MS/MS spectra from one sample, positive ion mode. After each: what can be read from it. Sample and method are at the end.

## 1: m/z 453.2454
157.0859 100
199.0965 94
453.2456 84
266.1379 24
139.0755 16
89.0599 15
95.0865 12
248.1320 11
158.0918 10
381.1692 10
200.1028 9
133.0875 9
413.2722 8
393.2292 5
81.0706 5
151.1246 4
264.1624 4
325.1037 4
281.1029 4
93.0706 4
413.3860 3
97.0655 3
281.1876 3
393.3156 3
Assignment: Unassigned. Observed at 321 s.

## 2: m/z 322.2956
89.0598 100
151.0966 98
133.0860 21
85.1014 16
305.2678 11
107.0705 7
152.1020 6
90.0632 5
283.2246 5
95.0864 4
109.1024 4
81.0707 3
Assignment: Tentatively 2-[2-(2-undecoxyethoxy)ethoxy]ethanol, CCCCCCCCCCCOCCOCCOCCO or a related isomer (C17H36O4, [M+NH4]+). Likely class: Organooxygen compounds. Observed at 322 s.
Peak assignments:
- 305.2678 C17H37O4+
- 151.0966 C6H15O4+
- 107.0705 C4H11O3+
- 95.0864 C7H11+
- 85.1014 C6H13+
Chance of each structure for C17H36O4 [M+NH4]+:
- 2-[2-(2-undecoxyethoxy)ethoxy]ethanol, CCCCCCCCCCCOCCOCCOCCO: 0.69
- 2-[2-[2-(9-methyldecoxy)ethoxy]ethoxy]ethanol, CC(C)CCCCCCCCOCCOCCOCCO: 0.07
- not listed: 0.24

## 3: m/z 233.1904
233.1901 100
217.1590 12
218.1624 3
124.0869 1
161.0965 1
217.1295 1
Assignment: Ion C16H25O+, likely [M+H]+ of C16H24O; structure open. Observed at 324 s.
Peak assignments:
- 233.1901 precursor
- 217.1590 C15H21O+
- 161.0965 C11H13O+
Chance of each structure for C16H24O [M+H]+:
- 1-(3,5-ditert-butylphenyl)ethanone, CC(=O)c1cc(C(C)(C)C)cc(C(C)(C)C)c1: 0.11
- p-Octylacetophenone, CCCCCCCCc1ccc(C(C)=O)cc1: 0.04
- not listed: 0.85

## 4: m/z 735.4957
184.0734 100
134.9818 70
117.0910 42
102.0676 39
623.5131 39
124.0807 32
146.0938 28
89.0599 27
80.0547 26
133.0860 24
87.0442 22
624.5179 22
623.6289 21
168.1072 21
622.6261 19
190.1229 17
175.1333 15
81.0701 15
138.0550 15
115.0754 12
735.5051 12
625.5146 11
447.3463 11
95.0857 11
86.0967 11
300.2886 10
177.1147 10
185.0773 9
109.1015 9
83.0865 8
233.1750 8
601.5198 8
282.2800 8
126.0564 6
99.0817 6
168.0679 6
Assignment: Unassigned. Observed at 325 s.

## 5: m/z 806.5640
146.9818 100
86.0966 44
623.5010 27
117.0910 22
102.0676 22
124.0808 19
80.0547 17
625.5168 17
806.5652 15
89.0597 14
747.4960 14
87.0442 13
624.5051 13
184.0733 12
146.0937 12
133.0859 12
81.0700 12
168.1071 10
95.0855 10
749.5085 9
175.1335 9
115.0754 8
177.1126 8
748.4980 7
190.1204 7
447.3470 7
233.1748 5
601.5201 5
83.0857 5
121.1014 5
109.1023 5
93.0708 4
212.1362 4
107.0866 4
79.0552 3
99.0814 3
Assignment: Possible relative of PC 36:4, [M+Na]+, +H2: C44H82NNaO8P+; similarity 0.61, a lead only. Observed at 325 s.

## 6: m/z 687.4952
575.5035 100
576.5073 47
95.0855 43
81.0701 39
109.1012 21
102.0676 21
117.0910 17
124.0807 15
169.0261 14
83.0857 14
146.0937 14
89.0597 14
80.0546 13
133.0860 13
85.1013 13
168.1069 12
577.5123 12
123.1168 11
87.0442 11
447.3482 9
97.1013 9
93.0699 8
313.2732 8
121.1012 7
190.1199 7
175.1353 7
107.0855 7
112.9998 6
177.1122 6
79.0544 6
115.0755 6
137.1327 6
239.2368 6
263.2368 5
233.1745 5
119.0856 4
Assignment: Ion C38H72O8P+, likely [M+H]+ of C38H71O8P; structure open. Observed at 326 s.
Peak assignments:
- 575.5035 C37H67O4+
- 447.3482 C28H47O4+
- 313.2732 C19H37O3+
- 263.2368 C18H31O+
- 239.2368 C16H31O+
- 233.1745 C12H25O4+
- 169.0261 C4H10O5P+
- 137.1327 C10H17+
- 123.1168 C9H15+
- 121.1012 C9H13+
- 117.0910 C6H13O2+
- 115.0755 C6H11O2+
- 112.9998 CH6O4P+
- 109.1012 C8H13+
- 107.0855 C8H11+
- 97.1013 C7H13+
- 95.0855 C7H11+
- 93.0699 C7H9+
- 87.0442 C4H7O2+
- 85.1013 C6H13+
- 83.0857 C6H11+
- 81.0701 C6H9+
- 79.0544 C6H7+
Chance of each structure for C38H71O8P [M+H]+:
- CCCCCC=CCC=CCCCCCCCC(=O)OC(COC(=O)CCCCCCCCCCCCCCC)COP(=O)(O)OC: 0.21
- CCCCCCCC=CCCCCCCCC(=O)OCC(COP(=O)(O)OC)OC(=O)CCCCCCCC=CCCCCCCC: 0.05
- not listed: 0.74

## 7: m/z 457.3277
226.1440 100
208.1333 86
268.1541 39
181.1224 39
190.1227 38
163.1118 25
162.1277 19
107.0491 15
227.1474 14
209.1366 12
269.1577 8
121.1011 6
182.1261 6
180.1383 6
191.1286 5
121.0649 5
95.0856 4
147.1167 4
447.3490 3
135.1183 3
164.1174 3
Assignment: Ion C24H45N2O6+, likely [M+NH4]+ of C24H41NO6; structure open. Another ion of the same compound would help confirm this. Observed at 329 s.
Peak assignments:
- 268.1541 C14H22NO4+
- 226.1440 C12H20NO3+
- 208.1333 C12H18NO2+
- 190.1227 C12H16NO+
- 181.1224 C11H17O2+
- 180.1383 C11H18NO+
- 163.1118 C11H15O+
- 162.1277 C11H16N+
- 147.1167 C11H15+
- 121.1011 C9H13+
- 121.0649 C8H9O+
- 107.0491 C7H7O+
- 95.0856 C7H11+

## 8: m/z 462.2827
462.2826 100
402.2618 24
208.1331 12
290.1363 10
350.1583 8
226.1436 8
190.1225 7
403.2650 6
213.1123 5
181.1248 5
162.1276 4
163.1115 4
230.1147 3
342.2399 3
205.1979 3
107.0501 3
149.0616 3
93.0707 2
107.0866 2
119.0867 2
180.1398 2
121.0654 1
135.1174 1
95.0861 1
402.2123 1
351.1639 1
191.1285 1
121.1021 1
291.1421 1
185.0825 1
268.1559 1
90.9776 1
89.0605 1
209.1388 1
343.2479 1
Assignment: Ion C24H41NNaO6+, likely [M+Na]+ of C24H41NO6; structure open. This scan alone may not settle the call. Observed at 329 s.
Peak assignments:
- 462.2826 precursor
- 402.2618 C22H37NNaO4+
- 350.1583 C16H25NNaO6+
- 342.2399 C20H33NNaO2+
- 290.1363 C14H21NNaO4+
- 230.1147 C12H17NNaO2+
- 226.1436 C12H20NO3+
- 213.1123 C11H17O4+
- 208.1331 C12H18NO2+
- 190.1225 C12H16NO+
- 163.1115 C11H15O+
- 162.1276 C11H16N+
- 135.1174 C10H15+
- 121.0654 C8H9O+
- 107.0501 C7H7O+
- 95.0861 C7H11+
- 93.0707 C7H9+

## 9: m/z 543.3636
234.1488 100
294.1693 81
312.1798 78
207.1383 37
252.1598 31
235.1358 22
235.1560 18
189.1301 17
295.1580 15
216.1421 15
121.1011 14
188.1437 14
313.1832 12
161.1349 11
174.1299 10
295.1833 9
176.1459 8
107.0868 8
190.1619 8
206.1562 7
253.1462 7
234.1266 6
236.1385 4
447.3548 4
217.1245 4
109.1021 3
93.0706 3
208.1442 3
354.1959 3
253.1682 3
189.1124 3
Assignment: Ion formula probably C28H51N2O8+. Observed at 330 s.
Peak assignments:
- 312.1798 C16H26NO5+
- 295.1580 C19H21NO2+•
- 294.1693 C16H24NO4+
- 252.1598 C14H22NO3+
- 235.1560 C14H21NO2+•
- 235.1358 C17H17N+•
- 234.1488 C14H20NO2+
- 207.1383 C13H19O2+
- 188.1437 C13H18N+
- 121.1011 C9H13+

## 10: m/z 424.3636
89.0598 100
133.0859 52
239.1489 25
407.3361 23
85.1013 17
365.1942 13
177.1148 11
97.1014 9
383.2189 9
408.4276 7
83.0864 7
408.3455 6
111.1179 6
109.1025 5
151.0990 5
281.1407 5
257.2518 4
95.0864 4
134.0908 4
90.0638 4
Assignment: Likely Laureth-5, CCCCCCCCCCCCOCCOCCOCCOCCOCCO or a close isomer (C22H46O6, [M+NH4]+). Observed at 330 s.
Peak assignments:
- 407.3361 C22H47O6+
- 239.1489 C10H23O6+
- 97.1014 C7H13+
- 95.0864 C7H11+
- 85.1013 C6H13+
- 83.0864 C6H11+
Chance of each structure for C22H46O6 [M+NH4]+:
- Laureth-5, CCCCCCCCCCCCOCCOCCOCCOCCOCCO: 0.80
- not listed: 0.20

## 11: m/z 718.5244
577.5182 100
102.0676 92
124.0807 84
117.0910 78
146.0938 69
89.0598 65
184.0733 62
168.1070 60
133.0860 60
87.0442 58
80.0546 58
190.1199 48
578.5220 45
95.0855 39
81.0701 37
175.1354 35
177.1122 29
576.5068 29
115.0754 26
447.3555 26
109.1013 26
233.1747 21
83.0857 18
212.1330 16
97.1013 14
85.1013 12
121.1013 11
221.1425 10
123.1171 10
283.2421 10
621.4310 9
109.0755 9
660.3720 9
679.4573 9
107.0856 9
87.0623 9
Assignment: Unknown. Observed at 330 s.

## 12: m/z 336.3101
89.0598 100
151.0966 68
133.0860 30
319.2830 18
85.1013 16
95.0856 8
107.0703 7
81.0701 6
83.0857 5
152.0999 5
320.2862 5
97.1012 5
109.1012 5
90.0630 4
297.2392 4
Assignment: Likely Triethylene Glycol Monododecyl Ether, CCCCCCCCCCCCOCCOCCOCCO or a close isomer (C18H38O4, [M+NH4]+). Likely class: Organooxygen compounds. Observed at 331 s.
Peak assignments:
- 151.0966 C6H15O4+
- 109.1012 C8H13+
- 107.0703 C4H11O3+
- 97.1012 C7H13+
- 95.0856 C7H11+
- 85.1013 C6H13+
- 83.0857 C6H11+
- 81.0701 C6H9+
Chance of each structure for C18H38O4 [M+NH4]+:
- Triethylene Glycol Monododecyl Ether, CCCCCCCCCCCCOCCOCCOCCO: 0.71
- 2-[2-[2-(10-methylundecoxy)ethoxy]ethoxy]ethanol, CC(C)CCCCCCCCCOCCOCCOCCO: 0.06
- 2-[2-[2-(3-methylundecoxy)ethoxy]ethoxy]ethanol, CCCCCCCCC(C)CCOCCOCCOCCO: 0.05
- 2-[2-[2-(9-methylundecoxy)ethoxy]ethoxy]ethanol, CCC(C)CCCCCCCCOCCOCCOCCO: 0.04
- 2-[2-[2-(5-methylundecoxy)ethoxy]ethoxy]ethanol, CCCCCCC(C)CCCCOCCOCCOCCO: 0.03
- not listed: 0.11

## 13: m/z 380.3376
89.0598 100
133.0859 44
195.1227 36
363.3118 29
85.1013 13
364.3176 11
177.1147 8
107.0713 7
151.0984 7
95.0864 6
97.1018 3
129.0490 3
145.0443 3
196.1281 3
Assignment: Likely 3,6,9,12-Tetraoxatetracosan-1-ol, CCCCCCCCCCCCOCCOCCOCCOCCO or a close isomer (C20H42O5, [M+NH4]+). Likely class: Organooxygen compounds. Observed at 331 s.
Peak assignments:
- 363.3118 C20H43O5+
- 195.1227 C8H19O5+
- 107.0713 C4H11O3+
- 95.0864 C7H11+
- 85.1013 C6H13+
Chance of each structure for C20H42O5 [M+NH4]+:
- 3,6,9,12-Tetraoxatetracosan-1-ol, CCCCCCCCCCCCOCCOCCOCCOCCO: 0.81
- 2-[2-[2-[2-(3-methylundecoxy)ethoxy]ethoxy]ethoxy]ethanol, CCCCCCCCC(C)CCOCCOCCOCCOCCO: 0.06
- not listed: 0.13

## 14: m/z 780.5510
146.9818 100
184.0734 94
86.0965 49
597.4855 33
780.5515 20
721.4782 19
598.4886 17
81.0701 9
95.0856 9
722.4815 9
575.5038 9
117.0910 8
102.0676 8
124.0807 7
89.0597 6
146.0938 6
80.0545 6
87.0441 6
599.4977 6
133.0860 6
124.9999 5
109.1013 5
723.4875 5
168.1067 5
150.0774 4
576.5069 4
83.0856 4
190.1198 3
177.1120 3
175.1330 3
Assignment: Ion formula probably C42H80NNaO8P+. Likely class: Glycerophospholipids. Observed at 332 s.
Peak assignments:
- 780.5515 precursor
- 721.4782 C39H71NaO8P+
- 146.9818 C2H5NaO4P+
- 146.0938 C8H13NNa+
- 117.0910 C6H13O2+
- 109.1013 C8H13+
- 95.0856 C7H11+
- 87.0441 C4H7O2+
- 86.0965 C5H12N+
- 81.0701 C6H9+

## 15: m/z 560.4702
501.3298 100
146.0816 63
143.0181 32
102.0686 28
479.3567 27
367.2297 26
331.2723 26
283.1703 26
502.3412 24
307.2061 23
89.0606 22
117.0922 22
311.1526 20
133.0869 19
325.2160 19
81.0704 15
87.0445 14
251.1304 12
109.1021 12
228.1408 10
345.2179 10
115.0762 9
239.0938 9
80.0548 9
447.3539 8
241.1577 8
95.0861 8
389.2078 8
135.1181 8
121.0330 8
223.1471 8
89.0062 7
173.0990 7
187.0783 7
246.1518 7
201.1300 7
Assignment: Ion formula probably C32H66NO4S+. This scan alone may not settle the call. Observed at 333 s.

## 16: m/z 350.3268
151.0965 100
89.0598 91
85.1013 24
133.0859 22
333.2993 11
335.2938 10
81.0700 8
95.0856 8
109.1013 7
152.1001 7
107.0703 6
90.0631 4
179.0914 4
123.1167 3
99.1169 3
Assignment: Tentatively 2-[2-(2-tridecoxyethoxy)ethoxy]ethanol, CCCCCCCCCCCCCOCCOCCOCCO or a related isomer (C19H40O4, [M+NH4]+). Observed at 333 s.
Peak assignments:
- 333.2993 C19H41O4+
- 151.0965 C6H15O4+
- 109.1013 C8H13+
- 107.0703 C4H11O3+
- 95.0856 C7H11+
- 85.1013 C6H13+
- 81.0700 C6H9+
Chance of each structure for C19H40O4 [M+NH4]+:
- 2-[2-(2-tridecoxyethoxy)ethoxy]ethanol, CCCCCCCCCCCCCOCCOCCOCCO: 0.55
- 2-[2-[2-(11-methyldodecoxy)ethoxy]ethoxy]ethanol, CC(C)CCCCCCCCCCOCCOCCOCCO: 0.07
- not listed: 0.38

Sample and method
Sample origin: Zea mays
Acquired on: Q-Exactive
Preparation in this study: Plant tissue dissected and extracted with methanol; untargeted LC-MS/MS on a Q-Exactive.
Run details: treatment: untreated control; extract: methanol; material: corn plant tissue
Title: Corn-Bacillus Interaction V
Accession: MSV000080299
